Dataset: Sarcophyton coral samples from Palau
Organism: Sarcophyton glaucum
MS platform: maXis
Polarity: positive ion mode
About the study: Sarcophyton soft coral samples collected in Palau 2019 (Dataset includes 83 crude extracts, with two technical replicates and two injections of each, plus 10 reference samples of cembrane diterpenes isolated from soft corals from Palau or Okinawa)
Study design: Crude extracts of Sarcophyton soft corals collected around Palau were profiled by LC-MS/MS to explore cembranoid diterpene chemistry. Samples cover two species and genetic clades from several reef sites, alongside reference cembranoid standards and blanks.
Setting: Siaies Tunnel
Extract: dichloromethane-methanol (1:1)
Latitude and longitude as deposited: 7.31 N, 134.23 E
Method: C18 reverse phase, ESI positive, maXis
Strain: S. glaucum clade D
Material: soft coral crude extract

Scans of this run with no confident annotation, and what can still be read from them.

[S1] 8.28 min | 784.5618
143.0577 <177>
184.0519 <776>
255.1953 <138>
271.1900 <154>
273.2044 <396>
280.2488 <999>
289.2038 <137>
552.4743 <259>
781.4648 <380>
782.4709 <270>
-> No confident formula. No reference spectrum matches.

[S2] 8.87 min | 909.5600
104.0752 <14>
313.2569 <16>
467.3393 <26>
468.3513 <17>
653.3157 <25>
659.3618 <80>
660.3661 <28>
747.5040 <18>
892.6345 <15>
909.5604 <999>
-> Precursor loses C6H10O5 to 747.5040. No confident formula. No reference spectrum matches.

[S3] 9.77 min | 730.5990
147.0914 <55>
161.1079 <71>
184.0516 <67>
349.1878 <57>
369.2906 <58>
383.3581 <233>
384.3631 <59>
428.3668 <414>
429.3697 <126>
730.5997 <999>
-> By mass alone: 161.1079 C10H13N2+, 147.0914 C9H11N2+. No confident formula. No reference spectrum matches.

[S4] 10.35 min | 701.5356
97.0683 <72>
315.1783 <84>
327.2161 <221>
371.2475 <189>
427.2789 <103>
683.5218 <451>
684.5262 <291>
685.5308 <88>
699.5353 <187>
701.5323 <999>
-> No confident formula. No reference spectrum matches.
